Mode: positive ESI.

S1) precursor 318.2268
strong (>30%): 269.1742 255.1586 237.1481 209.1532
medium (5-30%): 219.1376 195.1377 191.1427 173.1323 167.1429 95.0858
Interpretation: Fragment formulas: 237.1481 C14H21O3+, 219.1376 C14H19O2+, 209.1532 C13H21O2+, 191.1427 C13H19O+. C16H32NO5+; most likely C16H28O5 as [M+NH4]+. No structure assigned. Retention time: 543 s.

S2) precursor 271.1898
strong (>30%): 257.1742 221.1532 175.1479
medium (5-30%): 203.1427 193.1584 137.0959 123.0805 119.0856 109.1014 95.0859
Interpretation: Main product ions: 221.1532 C14H21O2+, 175.1479 C13H19+. Ion formula C15H27O4+; adduct and structure open. Retention time: 545 s.

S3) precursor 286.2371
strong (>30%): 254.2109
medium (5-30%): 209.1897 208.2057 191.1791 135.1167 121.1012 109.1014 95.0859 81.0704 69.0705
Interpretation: Neutral losses: CH4O to 254.2109. Fragments: 209.1897 C14H25O+, 208.2057 C14H26N+, 191.1791 C14H23+, 121.1012 C9H13+, 109.1014 C8H13+, 95.0859 C7H11+. C16H32NO3+; most likely C16H31NO3 as [M+H]+. No structure assigned. Retention time: 545 s.

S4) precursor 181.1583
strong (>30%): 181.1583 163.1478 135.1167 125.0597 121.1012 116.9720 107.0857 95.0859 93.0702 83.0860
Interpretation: Neutral losses: H2O to 163.1478, C2H6O to 135.1167. Main product ions: 163.1478 C12H19+, 135.1167 C10H15+, 121.1012 C9H13+, 107.0857 C8H11+. Ion formula C12H21O+; adduct and structure open. Retention time: 547 s.

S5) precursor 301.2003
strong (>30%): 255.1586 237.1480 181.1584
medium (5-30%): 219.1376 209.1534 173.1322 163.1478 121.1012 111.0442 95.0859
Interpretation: Neutral losses: C2H6O to 255.1586. Peaks explained: 209.1534 C13H21O2+, 181.1584 C12H21O+, 111.0442 C6H7O2+. C16H29O5+; most likely C16H28O5 as [M+H]+. No structure assigned. Retention time: 549 s.

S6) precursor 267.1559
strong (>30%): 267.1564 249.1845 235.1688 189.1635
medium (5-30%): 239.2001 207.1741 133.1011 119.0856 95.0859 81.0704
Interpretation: C13H24NaO4+; most likely C13H24O4 as [M+Na]+. No structure assigned. Another ion of the same compound would help confirm this. Retention time: 562 s.

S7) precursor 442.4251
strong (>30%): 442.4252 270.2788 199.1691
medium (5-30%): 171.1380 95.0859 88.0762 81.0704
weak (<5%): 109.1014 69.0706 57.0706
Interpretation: Ion formula probably C27H56NO3+. Retention time: 580 s.

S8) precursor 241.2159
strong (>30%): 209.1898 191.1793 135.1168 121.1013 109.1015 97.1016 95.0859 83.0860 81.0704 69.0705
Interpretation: Neutral losses: CH4O to 209.1898. Fragments: 209.1898 C14H25O+, 191.1793 C14H23+, 121.1013 C9H13+, 109.1015 C8H13+, 95.0859 C7H11+, 69.0705 C5H9+. C15H29O2+; most likely C15H28O2 as [M+H]+. No structure assigned. Class: Fatty Acyls. Retention time: 584 s.

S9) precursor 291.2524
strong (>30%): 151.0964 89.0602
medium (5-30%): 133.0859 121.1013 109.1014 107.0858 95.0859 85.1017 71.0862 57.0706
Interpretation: Fragment formulas: 151.0964 C6H15O4+, 57.0706 C4H9+. [M+H]+ of C16H34O4; a weak lead is 2-[2-(2-decoxyethoxy)ethoxy]ethanol, CCCCCCCCCCOCCOCCOCCO or something close to it. Class: Organooxygen compounds. Retention time: 586 s.
Structure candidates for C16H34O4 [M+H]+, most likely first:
  2-[2-(2-decoxyethoxy)ethoxy]ethanol, CCCCCCCCCCOCCOCCOCCO (66%)
  2-[2-(2-decan-2-yloxyethoxy)ethoxy]ethanol, CCCCCCCCC(C)OCCOCCOCCO (7%)
  not listed (27%)

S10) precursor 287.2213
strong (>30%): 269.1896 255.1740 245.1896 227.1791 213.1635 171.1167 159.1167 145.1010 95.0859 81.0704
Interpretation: C16H31O4+; most likely C16H30O4 as [M+H]+. No structure assigned. Retention time: 593 s.

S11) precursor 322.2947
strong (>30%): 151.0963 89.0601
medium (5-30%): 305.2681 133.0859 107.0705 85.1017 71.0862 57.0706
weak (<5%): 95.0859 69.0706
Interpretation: Neutral losses: NH3 to 305.2681. Fragment formulas: 151.0963 C6H15O4+, 107.0705 C4H11O3+, 95.0859 C7H11+, 85.1017 C6H13+, 71.0862 C5H11+, 57.0706 C4H9+. [M+NH4]+ of C17H36O4; probably 2-[2-(2-undecoxyethoxy)ethoxy]ethanol, CCCCCCCCCCCOCCOCCOCCO or a near isomer. Class: Organooxygen compounds. Retention time: 610 s.
Structure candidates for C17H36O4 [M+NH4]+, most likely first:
  2-[2-(2-undecoxyethoxy)ethoxy]ethanol, CCCCCCCCCCCOCCOCCOCCO (72%)
  not listed (28%)

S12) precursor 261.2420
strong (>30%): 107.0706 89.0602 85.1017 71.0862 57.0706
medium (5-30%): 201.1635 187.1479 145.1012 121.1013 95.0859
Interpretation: Fragments: 107.0706 C4H11O3+, 71.0862 C5H11+, 57.0706 C4H9+. [M+H]+ of C15H32O3; probably 2-(2-undecoxyethoxy)ethanol, CCCCCCCCCCCOCCOCCO or a near isomer. Class: Organooxygen compounds. Retention time: 611 s.
Structure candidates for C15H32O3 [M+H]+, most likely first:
  2-(2-undecoxyethoxy)ethanol, CCCCCCCCCCCOCCOCCO (70%)
  not listed (30%)

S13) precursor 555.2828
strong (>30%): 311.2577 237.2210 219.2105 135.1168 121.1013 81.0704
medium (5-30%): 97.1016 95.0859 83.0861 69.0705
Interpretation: Assigned ions: 237.2210 C16H29O+, 219.2105 C16H27+, 121.1013 C9H13+. C25H47O11S+; most likely C25H46O11S as [M+H]+. No structure assigned. Class: Glycerolipids. Retention time: 620 s.

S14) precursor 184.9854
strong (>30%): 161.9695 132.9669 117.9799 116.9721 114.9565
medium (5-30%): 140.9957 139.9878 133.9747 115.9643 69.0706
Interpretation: Likely inorganic or metal-containing ion. Retention time: 630 s.

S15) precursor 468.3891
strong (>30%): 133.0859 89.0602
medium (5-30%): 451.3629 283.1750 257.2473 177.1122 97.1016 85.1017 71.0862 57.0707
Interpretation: Peaks explained: 451.3629 C24H51O7+, 283.1750 C12H27O7+, 257.2473 C16H33O2+, 85.1017 C6H13+, 71.0862 C5H11+, 57.0707 C4H9+. [M+NH4]+ of C24H50O7; a weak lead is Hexaethylene glycol monododecyl ether, CCCCCCCCCCCCOCCOCCOCCOCCOCCOCCO or something close to it. Class: Organooxygen compounds. Retention time: 634 s.
Structure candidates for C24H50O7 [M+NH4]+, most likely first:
  Hexaethylene glycol monododecyl ether, CCCCCCCCCCCCOCCOCCOCCOCCOCCOCCO (56%)
  not listed (44%)

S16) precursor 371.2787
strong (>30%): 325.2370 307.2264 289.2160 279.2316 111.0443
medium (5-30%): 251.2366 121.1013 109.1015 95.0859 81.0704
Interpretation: Neutral losses: C2H6O to 325.2370. Fragment formulas: 289.2160 C19H29O2+, 279.2316 C18H31O2+, 251.2366 C17H31O+, 111.0443 C6H7O2+, 95.0859 C7H11+, 81.0704 C6H9+. C21H39O5+; most likely C21H38O5 as [M+H]+. No structure assigned. Retention time: 637 s.

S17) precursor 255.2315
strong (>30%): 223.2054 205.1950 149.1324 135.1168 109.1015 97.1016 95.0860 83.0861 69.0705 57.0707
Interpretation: Neutral losses: CH4O to 223.2054. Peaks explained: 205.1950 C15H25+, 97.1016 C7H13+, 83.0861 C6H11+, 69.0705 C5H9+. C16H31O2+; most likely C16H30O2 as [M+H]+. No structure assigned. Class: Fatty Acyls. Retention time: 643 s.
Structure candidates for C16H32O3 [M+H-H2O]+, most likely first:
  methyl 10-hydroxypentadecanoate, CCCCCC(O)CCCCCCCCC(=O)OC (6%)
  methyl 8-hydroxypentadecanoate, CCCCCCCC(O)CCCCCCC(=O)OC (5%)
  methyl 7-hydroxypentadecanoate, CCCCCCCCC(O)CCCCCC(=O)OC (5%)
  methyl 9-hydroxypentadecanoate, CCCCCCC(O)CCCCCCCC(=O)OC (5%)
  not listed (79%)

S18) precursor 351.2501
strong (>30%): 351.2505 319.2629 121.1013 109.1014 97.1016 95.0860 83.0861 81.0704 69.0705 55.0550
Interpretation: Peaks explained: 95.0860 C7H11+, 83.0861 C6H11+, 69.0705 C5H9+. Tentatively the lipid MG 16:1 (C19H36O4, [M+Na]+). Retention time: 664 s.

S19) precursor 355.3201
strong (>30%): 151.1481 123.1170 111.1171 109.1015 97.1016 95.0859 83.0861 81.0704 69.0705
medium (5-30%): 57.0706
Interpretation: Peaks explained: 123.1170 C9H15+, 109.1015 C8H13+, 69.0705 C5H9+. C22H43O3+; most likely C22H42O3 as [M+H]+. No structure assigned. Retention time: 669 s.

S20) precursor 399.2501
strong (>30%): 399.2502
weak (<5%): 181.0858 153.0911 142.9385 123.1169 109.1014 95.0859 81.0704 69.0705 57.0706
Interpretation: C23H36NaO4+; most likely C23H36O4 as [M+Na]+. No structure assigned. Another ion of the same compound would help confirm this. Retention time: 670 s.

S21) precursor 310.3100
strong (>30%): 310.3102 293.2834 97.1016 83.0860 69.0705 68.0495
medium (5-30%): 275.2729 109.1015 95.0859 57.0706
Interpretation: Neutral losses: H2O + NH3 to 275.2729. Peaks explained: 97.1016 C7H13+, 83.0860 C6H11+, 69.0705 C5H9+, 68.0495 C4H6N+. C20H40NO+; most likely C20H39NO as [M+H]+. No structure assigned. Retention time: 685 s.

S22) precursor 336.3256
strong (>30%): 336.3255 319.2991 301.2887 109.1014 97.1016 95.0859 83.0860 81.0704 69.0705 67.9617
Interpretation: Neutral losses: NH3 to 319.2991, H2O + NH3 to 301.2887. Fragments: 109.1014 C8H13+, 97.1016 C7H13+, 95.0859 C7H11+, 81.0704 C6H9+. Ion formula C22H42NO+; adduct and structure open. Retention time: 691 s.

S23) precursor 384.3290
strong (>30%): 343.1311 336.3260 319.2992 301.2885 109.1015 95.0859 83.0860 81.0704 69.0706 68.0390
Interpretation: Neutral losses: CH4S to 336.3260. Low-mass fragments fit 109.1015 C8H13+, 95.0859 C7H11+, 83.0860 C6H11+, 81.0704 C6H9+. Retention time: 692 s.

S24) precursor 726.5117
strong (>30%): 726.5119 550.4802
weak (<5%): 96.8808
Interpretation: Ion formula probably C38H73NNaO10+. Retention time: 694 s.

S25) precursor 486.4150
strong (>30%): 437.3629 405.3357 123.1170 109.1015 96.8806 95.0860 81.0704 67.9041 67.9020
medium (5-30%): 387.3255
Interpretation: Low-mass fragments fit 123.1170 C9H15+, 109.1015 C8H13+, 95.0860 C7H11+, 81.0704 C6H9+. Retention time: 698 s.

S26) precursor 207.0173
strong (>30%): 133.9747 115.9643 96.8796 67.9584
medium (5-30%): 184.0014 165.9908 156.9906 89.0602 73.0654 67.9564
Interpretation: Likely inorganic or metal-containing ion. A better scan would help confirm this. Retention time: 699 s.

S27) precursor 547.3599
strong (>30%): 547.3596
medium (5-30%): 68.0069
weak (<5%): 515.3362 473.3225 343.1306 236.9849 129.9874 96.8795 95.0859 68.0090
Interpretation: Neutral losses: CH4O to 515.3362. Low-mass fragments fit 95.0859 C7H11+. Retention time: 708 s.

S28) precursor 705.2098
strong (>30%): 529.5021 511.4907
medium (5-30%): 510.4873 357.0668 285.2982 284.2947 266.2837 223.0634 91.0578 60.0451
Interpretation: No confident match or formula. Retention time: 714 s.

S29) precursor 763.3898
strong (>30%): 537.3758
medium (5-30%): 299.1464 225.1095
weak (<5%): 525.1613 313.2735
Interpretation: Tentatively the lipid SQDG 26:1;O2 (C35H64O14S, [M+Na]+). Retention time: 715 s.

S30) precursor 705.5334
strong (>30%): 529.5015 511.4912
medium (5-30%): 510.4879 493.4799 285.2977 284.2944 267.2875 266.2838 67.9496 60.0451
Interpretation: Ion formula probably C38H74NO10+. The selected precursor is its M+1 isotope peak. Retention time: 716 s.

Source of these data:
Source given for the study: environmental samples
MS platform: QExactive+
Study design: Interlaboratory ring trial of non-targeted LC-MS/MS of dissolved organic matter (DOM). Seawater DOM extract was mixed with different amounts of Synechococcus algal extract and spiked with standards, and this data set comes from one laboratory. The design supports comparing sample types with differing algal extract proportions.
Material: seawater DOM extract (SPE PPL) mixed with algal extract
Treatment: marine DOM only
Study: DOM LCMS Interlab Ring Trial - Lab 9
MassIVE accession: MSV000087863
